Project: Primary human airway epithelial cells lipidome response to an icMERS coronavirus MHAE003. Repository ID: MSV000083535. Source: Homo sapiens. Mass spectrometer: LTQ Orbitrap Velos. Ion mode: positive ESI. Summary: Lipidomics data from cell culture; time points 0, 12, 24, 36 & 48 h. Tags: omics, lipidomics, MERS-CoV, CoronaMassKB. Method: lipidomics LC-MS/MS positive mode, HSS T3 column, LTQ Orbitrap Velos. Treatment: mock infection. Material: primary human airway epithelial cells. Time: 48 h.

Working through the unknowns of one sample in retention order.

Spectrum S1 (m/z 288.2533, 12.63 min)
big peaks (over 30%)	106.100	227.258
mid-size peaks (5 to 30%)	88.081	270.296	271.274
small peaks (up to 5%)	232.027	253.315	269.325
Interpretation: Best ion formula, uncertain: C16H34NO3+. Some main peaks are unassigned, so the spectrum may be mixed.

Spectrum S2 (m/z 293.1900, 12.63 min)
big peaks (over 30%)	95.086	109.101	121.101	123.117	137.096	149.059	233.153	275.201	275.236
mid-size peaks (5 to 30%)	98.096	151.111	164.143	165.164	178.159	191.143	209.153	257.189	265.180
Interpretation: Small ions: 165.164 C12H21+, 123.117 C9H15+, 121.101 C9H13+, 109.101 C8H13+, 98.096 C6H12N+, 95.086 C7H11+.

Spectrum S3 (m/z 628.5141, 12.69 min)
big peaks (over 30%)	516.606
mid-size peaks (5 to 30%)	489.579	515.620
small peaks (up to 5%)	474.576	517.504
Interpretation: Reads as inorganic or metal-containing ion. This scan alone may not settle the call. Estimated probability 0.74.

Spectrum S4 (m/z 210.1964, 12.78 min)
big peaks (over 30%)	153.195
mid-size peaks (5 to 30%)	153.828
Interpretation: The ion is C12H24N3+. This scan alone may not settle the call. Some main peaks are unassigned, so the spectrum may be mixed.

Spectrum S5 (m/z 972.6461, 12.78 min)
big peaks (over 30%)	133.086 [C6H13O3+]	233.190 [C16H25O+]	277.216 [C18H29O2+]
mid-size peaks (5 to 30%)	117.091 [C6H13O2+]	121.065 [C8H9O+]	131.070 [C6H11O3+]	147.080 [C10H11O+]	149.096 [C10H13O+]	165.091 [C10H13O2+]	175.096 [C8H15O4+]	177.112 [C8H17O4+]	191.106 [C12H15O2+]	209.117 [C12H17O3+]	259.205 [C18H27O+]
small peaks (up to 5%)	113.060	163.112	193.122 [C12H17O2+]	275.237
Interpretation: Ion C48H94NO18+, likely [M+NH4]+ of C48H90O18; structure open. Estimated probability 0.71.
Candidates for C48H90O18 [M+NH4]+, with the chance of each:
- CC(C)(C)CC(C)(C)c1ccc(OCCOCCOCCOCCOCCOCCOCCOCCOCCOCCOCCOCCOCCOCCOCCOCCOCCO)cc1 0.20
- CCCCCCCCc1ccc(OCCOCCOCCOCCOCCOCCOCCOCCOCCOCCOCCOCCOCCOCCOCCOCCOCCO)cc1 0.18
- none of these 0.62

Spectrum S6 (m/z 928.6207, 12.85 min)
big peaks (over 30%)	133.086 [C6H13O3+]	233.190 [C16H25O+]	277.216 [C18H29O2+]
mid-size peaks (5 to 30%)	117.091 [C6H13O2+]	121.065 [C8H9O+]	131.070 [C6H11O3+]	147.080 [C10H11O+]	149.096 [C10H13O+]	165.091 [C10H13O2+]	175.096 [C8H15O4+]	177.112 [C8H17O4+]	191.106 [C12H15O2+]	259.205 [C18H27O+]
small peaks (up to 5%)	163.111 [C11H15O+]	167.106	193.122 [C12H17O2+]	209.117 [C12H17O3+]	275.237
Interpretation: Tentatively CCCCCCCCc1ccc(OCCOCCOCCOCCOCCOCCOCCOCCOCCOCCOCCOCCOCCOCCOCCOCCO)cc1 or a related isomer (C46H86O17, [M+NH4]+). Estimated probability 0.50.
Candidates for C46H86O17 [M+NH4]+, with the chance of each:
- CC(C)(C)CC(C)(C)c1ccc(OCCOCCOCCOCCOCCOCCOCCOCCOCCOCCOCCOCCOCCOCCOCCOCCO)cc1 0.27
- CCCCCCCCc1ccc(OCCOCCOCCOCCOCCOCCOCCOCCOCCOCCOCCOCCOCCOCCOCCOCCO)cc1 0.13
- none of these 0.60

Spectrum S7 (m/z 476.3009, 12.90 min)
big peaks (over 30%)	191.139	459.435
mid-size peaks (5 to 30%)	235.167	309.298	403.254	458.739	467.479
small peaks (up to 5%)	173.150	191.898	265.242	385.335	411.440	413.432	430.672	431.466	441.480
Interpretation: Best ion formula, uncertain: C27H42NO6+. This scan alone may not settle the call. Some main peaks are unassigned, so the spectrum may be mixed.

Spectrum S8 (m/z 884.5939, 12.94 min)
big peaks (over 30%)	133.086 [C6H13O3+]	233.190 [C16H25O+]	277.216 [C18H29O2+]
mid-size peaks (5 to 30%)	117.091 [C6H13O2+]	121.065 [C8H9O+]	131.070 [C6H11O3+]	147.080 [C10H11O+]	149.096 [C10H13O+]	165.091 [C10H13O2+]	175.096 [C8H15O4+]	177.112 [C8H17O4+]	191.106 [C12H15O2+]	259.206 [C18H27O+]
small peaks (up to 5%)	163.111	193.122	209.117 [C12H17O3+]	275.236 [C19H31O+]	321.242 [C20H33O3+]
Interpretation: Ion C44H86NO16+, likely [M+NH4]+ of C44H82O16; structure open. Estimated probability 0.72.
Candidates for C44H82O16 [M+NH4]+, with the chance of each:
- CC(C)(C)CC(C)(C)c1ccc(OCCOCCOCCOCCOCCOCCOCCOCCOCCOCCOCCOCCOCCOCCOCCO)cc1 0.42
- CCCCCCCCc1ccc(OCCOCCOCCOCCOCCOCCOCCOCCOCCOCCOCCOCCOCCOCCOCCO)cc1 0.12
- none of these 0.46

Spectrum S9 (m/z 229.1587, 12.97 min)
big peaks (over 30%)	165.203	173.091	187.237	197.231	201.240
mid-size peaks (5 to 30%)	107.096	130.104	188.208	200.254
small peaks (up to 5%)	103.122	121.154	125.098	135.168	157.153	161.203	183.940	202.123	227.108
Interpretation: The ion is C16H21O+. This scan alone may not settle the call. Some main peaks are unassigned, so the spectrum may be mixed.

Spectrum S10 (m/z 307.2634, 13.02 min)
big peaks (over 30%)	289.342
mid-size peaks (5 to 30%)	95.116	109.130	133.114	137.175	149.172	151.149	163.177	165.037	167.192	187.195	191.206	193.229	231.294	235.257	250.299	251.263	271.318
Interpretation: The ion is C20H35O2+. This scan alone may not settle the call. Some main peaks are unassigned, so the spectrum may be mixed.

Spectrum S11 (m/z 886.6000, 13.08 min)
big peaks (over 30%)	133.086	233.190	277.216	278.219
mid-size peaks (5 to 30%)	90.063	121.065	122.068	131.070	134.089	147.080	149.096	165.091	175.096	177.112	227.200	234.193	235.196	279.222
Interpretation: Best ion formula, uncertain: C44H86NO16+. The selected precursor is its M+2 isotope peak. Estimated probability 0.54.

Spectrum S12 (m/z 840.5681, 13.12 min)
big peaks (over 30%)	133.086 [C6H13O3+]	233.190 [C16H25O+]	277.216 [C18H29O2+]
mid-size peaks (5 to 30%)	121.065 [C8H9O+]	131.070 [C6H11O3+]	147.080 [C10H11O+]	149.096 [C10H13O+]	165.091 [C10H13O2+]	175.096 [C8H15O4+]	177.112 [C8H17O4+]	191.107 [C12H15O2+]	209.117 [C12H17O3+]	234.193	259.206 [C18H27O+]	278.219
small peaks (up to 5%)	117.091 [C6H13O2+]	163.112 [C11H15O+]	321.242 [C20H33O3+]
Interpretation: Ion C42H82NO15+, likely [M+NH4]+ of C42H78O15; structure open. Estimated probability 0.90.
Candidates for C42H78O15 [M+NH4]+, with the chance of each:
- Triton X-100.14, CC(C)(C)CC(C)(C)c1ccc(OCCOCCOCCOCCOCCOCCOCCOCCOCCOCCOCCOCCOCCOCCO)cc1 0.45
- CCCCCCCCc1ccc(OCCOCCOCCOCCOCCOCCOCCOCCOCCOCCOCCOCCOCCOCCO)cc1 0.15
- none of these 0.40

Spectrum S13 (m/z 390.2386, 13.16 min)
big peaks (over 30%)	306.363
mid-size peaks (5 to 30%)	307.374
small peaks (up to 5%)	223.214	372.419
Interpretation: Best ion formula, uncertain: C21H32N3O4+. This scan alone may not settle the call. Some main peaks are unassigned, so the spectrum may be mixed.

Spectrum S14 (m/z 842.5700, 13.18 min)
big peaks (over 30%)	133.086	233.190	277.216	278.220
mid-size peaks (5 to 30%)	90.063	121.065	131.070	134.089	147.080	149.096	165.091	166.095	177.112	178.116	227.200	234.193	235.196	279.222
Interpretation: Best ion formula, uncertain: C42H82NO15+. The selected precursor is its M+2 isotope peak. Estimated probability 0.53.

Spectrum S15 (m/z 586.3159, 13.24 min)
big peaks (over 30%)	135.080 [C9H11O+]	285.148 [C18H21O3+]	325.179 [C21H25O3+]	569.289 [C36H41O6+]
mid-size peaks (5 to 30%)	133.065 [C9H9O+]	173.096 [C12H13O+]	191.106 [C12H15O2+]	419.221 [C27H31O4+]
small peaks (up to 5%)	107.049 [C7H7O+]	457.237
Interpretation: Tentatively CC(C)(c1ccc(O)cc1)c1ccc(OCC(O)COc2ccc(C(C)(C)c3ccc(OCC4CO4)cc3)cc2)cc1 or a related isomer (C36H40O6, [M+NH4]+). Likely class: Benzene and substituted derivatives. Estimated probability 0.50.
Candidates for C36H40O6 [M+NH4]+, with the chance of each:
- CC(C)(c1ccc(O)cc1)c1ccc(OCC(O)COc2ccc(C(C)(C)c3ccc(OCC4CO4)cc3)cc2)cc1 0.39
- CC1(C)c2ccc(cc2)OCC(O)COc2ccc(cc2)C(C)(C)c2ccc(cc2)OCC(O)COc2ccc1cc2 0.32
- none of these 0.29
